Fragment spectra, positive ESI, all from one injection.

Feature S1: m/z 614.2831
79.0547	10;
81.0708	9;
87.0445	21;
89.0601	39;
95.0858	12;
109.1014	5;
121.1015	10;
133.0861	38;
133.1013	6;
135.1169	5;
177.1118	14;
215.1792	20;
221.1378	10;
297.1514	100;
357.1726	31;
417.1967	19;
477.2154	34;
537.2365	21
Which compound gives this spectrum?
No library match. Formula: undetermined. Fragments with one fitting formula: 135.1169 C10H15+, 121.1015 C9H13+, 109.1014 C8H13+, 95.0858 C7H11+, 89.0601 C4H9O2+, 87.0445 C4H7O2+, 81.0708 C6H9+, 79.0547 C6H7+. Elutes at 5.0 min.

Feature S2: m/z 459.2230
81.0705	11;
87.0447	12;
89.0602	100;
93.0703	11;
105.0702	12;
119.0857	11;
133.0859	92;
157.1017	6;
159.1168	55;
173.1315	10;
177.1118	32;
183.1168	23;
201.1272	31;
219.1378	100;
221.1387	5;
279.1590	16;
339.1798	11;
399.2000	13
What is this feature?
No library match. Formula: undetermined. Fragments with one fitting formula: 159.1168 C12H15+, 157.1017 C12H13+, 119.0857 C9H11+, 105.0702 C8H9+, 93.0703 C7H9+, 89.0602 C4H9O2+, 87.0447 C4H7O2+, 81.0705 C6H9+. Elutes at 5.2 min.

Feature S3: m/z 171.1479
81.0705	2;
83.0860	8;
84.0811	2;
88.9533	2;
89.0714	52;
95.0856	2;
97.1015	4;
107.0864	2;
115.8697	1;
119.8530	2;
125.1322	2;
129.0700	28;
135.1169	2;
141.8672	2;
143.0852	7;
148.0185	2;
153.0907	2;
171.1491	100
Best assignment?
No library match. Formula: undetermined. Fragments with one fitting formula: 97.1015 C7H13+, 89.0714 C3H9N2O+, 83.0860 C6H11+. Elutes at 4.9 min.

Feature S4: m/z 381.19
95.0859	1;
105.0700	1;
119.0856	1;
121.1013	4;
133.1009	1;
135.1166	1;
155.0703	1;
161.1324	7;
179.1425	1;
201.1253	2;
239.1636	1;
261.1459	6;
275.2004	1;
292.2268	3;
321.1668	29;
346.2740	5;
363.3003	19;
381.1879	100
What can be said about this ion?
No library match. Formula: undetermined. Fragments with one fitting formula: 161.1324 C12H17+, 121.1013 C9H13+. Elutes at 5.3 min.

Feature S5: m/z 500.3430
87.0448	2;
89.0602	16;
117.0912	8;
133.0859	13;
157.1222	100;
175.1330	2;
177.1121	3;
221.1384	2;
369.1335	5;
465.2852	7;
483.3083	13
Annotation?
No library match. Formula: undetermined. Fragments with one fitting formula: 117.0912 C6H13O2+, 89.0602 C4H9O2+. Elutes at 5.3 min.

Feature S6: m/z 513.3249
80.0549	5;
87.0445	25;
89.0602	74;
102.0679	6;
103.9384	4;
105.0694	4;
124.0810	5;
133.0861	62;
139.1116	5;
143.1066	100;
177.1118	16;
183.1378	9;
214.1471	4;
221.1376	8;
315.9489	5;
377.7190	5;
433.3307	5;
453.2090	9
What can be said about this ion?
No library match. Formula: undetermined. Fragments with one fitting formula: 89.0602 C4H9O2+, 87.0445 C4H7O2+. Elutes at 5.0 min.

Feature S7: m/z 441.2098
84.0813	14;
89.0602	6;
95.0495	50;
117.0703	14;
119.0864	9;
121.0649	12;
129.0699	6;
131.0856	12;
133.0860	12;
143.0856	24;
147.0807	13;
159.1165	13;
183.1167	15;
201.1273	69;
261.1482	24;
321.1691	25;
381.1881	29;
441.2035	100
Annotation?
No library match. Formula: undetermined. Fragments with one fitting formula: 159.1165 C12H15+, 143.0856 C11H11+, 131.0856 C10H11+, 129.0699 C10H9+, 121.0649 C8H9O+, 119.0864 C9H11+, 117.0703 C9H9+, 95.0495 C6H7O+, 89.0602 C4H9O2+, 84.0813 C5H10N+. Elutes at 5.2 min.

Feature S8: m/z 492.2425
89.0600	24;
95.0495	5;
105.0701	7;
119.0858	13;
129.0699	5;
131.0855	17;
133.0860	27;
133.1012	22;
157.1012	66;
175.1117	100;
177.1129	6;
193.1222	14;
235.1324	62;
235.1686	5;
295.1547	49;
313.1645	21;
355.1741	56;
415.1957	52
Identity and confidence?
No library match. Formula: undetermined. Fragments with one fitting formula: 157.1012 C12H13+, 131.0855 C10H11+, 129.0699 C10H9+, 119.0858 C9H11+, 105.0701 C8H9+, 95.0495 C6H7O+, 89.0600 C4H9O2+. Elutes at 5.1 min.

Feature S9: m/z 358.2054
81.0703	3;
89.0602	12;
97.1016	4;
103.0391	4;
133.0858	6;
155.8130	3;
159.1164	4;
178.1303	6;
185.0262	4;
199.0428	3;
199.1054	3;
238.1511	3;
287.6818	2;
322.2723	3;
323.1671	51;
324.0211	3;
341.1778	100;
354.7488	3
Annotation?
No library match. Formula: undetermined. Fragments with one fitting formula: 89.0602 C4H9O2+. Elutes at 5.2 min.

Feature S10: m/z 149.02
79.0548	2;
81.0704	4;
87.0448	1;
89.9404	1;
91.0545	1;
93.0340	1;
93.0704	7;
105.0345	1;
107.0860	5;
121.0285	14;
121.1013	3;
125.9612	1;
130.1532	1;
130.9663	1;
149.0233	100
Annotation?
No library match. Formula: undetermined. Fragments with one fitting formula: 93.0340 C6H5O+. Elutes at 5.3 min.

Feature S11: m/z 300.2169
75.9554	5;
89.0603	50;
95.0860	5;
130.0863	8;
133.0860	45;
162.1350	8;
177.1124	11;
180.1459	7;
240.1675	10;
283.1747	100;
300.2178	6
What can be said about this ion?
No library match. Formula: undetermined. Fragments with one fitting formula: 130.0863 C6H12NO2+, 95.0860 C7H11+, 89.0603 C4H9O2+. Elutes at 5.2 min.

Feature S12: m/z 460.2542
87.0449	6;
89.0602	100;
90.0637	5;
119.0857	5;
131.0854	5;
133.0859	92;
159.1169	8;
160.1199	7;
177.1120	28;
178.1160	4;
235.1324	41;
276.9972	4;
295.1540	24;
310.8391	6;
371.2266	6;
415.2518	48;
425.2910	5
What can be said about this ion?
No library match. Formula: undetermined. Fragments with one fitting formula: 159.1169 C12H15+, 89.0602 C4H9O2+, 87.0449 C4H7O2+. Elutes at 4.9 min.

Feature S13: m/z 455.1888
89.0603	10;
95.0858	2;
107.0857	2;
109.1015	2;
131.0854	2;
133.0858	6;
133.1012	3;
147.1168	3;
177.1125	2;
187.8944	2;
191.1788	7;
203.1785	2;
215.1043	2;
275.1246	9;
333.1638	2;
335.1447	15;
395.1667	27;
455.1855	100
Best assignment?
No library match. Formula: undetermined. Fragments with one fitting formula: 147.1168 C11H15+, 131.0854 C10H11+, 109.1015 C8H13+, 107.0857 C8H11+, 95.0858 C7H11+, 89.0603 C4H9O2+. Elutes at 5.0 min.

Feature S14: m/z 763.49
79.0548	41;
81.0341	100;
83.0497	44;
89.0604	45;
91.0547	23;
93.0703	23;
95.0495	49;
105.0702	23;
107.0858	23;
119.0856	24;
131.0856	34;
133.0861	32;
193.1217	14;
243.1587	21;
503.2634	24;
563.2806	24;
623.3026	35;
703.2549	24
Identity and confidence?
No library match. Formula: undetermined. Fragments with one fitting formula: 131.0856 C10H11+, 119.0856 C9H11+, 107.0858 C8H11+, 105.0702 C8H9+, 95.0495 C6H7O+, 93.0703 C7H9+, 91.0547 C7H7+, 89.0604 C4H9O2+, 83.0497 C5H7O+, 81.0341 C5H5O+, 79.0548 C6H7+. Elutes at 5.0 min.

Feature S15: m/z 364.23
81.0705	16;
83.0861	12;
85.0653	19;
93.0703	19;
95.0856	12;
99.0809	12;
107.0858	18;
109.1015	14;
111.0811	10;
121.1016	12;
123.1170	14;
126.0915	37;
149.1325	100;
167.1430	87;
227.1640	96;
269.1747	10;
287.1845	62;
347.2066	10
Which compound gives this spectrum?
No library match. Formula: undetermined. Fragments with one fitting formula: 149.1325 C11H17+, 126.0915 C7H12NO+, 123.1170 C9H15+, 121.1016 C9H13+, 111.0811 C7H11O+, 109.1015 C8H13+, 107.0858 C8H11+, 99.0809 C6H11O+, 95.0856 C7H11+, 93.0703 C7H9+, 85.0653 C5H9O+, 83.0861 C6H11+, 81.0705 C6H9+. Elutes at 5.1 min.

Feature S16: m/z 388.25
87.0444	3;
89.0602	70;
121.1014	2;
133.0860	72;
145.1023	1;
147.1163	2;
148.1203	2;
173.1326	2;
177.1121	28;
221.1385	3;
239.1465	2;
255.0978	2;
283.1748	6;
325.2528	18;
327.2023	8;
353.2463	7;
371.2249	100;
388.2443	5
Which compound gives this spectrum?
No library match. Formula: undetermined. Fragments with one fitting formula: 89.0602 C4H9O2+. Elutes at 5.3 min.

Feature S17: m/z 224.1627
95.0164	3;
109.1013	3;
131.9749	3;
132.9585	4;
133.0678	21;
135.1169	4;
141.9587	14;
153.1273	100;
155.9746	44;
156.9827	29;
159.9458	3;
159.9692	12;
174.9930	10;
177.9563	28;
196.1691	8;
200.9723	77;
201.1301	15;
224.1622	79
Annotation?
Reads as inorganic or metal-containing ion. A better scan would help confirm this. Elutes at 5.1 min.

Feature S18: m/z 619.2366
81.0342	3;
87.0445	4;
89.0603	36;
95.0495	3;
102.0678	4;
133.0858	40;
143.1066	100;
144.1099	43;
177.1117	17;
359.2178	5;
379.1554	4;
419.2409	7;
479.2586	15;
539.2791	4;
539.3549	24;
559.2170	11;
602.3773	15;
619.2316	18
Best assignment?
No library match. Formula: undetermined. Fragments with one fitting formula: 89.0603 C4H9O2+. Elutes at 4.9 min.

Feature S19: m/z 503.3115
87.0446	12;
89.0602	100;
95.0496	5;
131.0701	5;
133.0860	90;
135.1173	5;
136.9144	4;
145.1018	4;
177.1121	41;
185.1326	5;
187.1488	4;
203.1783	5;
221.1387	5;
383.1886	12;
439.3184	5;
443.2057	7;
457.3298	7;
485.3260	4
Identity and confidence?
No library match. Formula: undetermined. Fragments with one fitting formula: 89.0602 C4H9O2+, 87.0446 C4H7O2+. Elutes at 5.3 min.

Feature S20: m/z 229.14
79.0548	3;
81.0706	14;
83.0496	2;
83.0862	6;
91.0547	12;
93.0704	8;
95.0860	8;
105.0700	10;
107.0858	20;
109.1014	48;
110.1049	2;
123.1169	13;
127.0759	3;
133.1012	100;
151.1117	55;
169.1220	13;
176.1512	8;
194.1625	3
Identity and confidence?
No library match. Formula: undetermined. Elutes at 5.2 min.

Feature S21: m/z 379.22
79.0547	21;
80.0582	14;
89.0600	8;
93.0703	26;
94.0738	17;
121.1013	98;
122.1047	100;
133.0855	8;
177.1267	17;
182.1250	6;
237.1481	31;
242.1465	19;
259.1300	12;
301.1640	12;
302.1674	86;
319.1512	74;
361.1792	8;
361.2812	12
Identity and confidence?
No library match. Formula: undetermined. Fragments with one fitting formula: 121.1013 C9H13+, 93.0703 C7H9+, 89.0600 C4H9O2+, 79.0547 C6H7+. Elutes at 5.4 min.

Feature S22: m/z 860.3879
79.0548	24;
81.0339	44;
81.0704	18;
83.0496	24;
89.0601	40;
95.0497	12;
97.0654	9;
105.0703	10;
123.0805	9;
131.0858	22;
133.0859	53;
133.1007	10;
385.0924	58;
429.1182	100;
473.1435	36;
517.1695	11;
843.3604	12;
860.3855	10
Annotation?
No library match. Formula: undetermined. Fragments with one fitting formula: 131.0858 C10H11+, 123.0805 C8H11O+, 105.0703 C8H9+, 97.0654 C6H9O+, 95.0497 C6H7O+, 89.0601 C4H9O2+, 83.0496 C5H7O+, 81.0704 C6H9+, 81.0339 C5H5O+, 79.0548 C6H7+. Elutes at 5.1 min.

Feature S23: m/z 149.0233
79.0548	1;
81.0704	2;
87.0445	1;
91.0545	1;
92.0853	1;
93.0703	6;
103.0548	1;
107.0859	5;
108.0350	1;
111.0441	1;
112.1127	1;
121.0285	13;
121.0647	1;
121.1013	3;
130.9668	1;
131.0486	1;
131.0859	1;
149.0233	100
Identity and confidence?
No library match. Formula: undetermined. Fragments with one fitting formula: 87.0445 C4H7O2+. Elutes at 5.0 min.

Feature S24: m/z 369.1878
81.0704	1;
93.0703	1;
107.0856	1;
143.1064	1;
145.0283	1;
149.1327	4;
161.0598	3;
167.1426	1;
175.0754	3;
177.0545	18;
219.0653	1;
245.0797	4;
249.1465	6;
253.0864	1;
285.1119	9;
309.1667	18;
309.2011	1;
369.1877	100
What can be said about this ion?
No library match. Formula: undetermined. Fragments with one fitting formula: 149.1327 C11H17+, 107.0856 C8H11+, 93.0703 C7H9+, 81.0704 C6H9+. Elutes at 5.1 min.

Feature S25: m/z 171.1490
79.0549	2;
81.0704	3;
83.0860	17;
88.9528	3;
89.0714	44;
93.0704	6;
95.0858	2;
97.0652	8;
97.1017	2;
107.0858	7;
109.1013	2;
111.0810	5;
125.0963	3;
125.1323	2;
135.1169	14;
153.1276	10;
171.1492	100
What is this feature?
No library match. Formula: undetermined. Fragments with one fitting formula: 125.1323 C9H17+, 125.0963 C8H13O+, 111.0810 C7H11O+, 109.1013 C8H13+, 97.0652 C6H9O+, 89.0714 C3H9N2O+, 83.0860 C6H11+, 81.0704 C6H9+. Elutes at 5.3 min.

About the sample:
Organism: Homo sapiens
Mass spectrometer: Q Exactive
Method: Q Exactive
Material: feces
Study: AMG SeedGrant
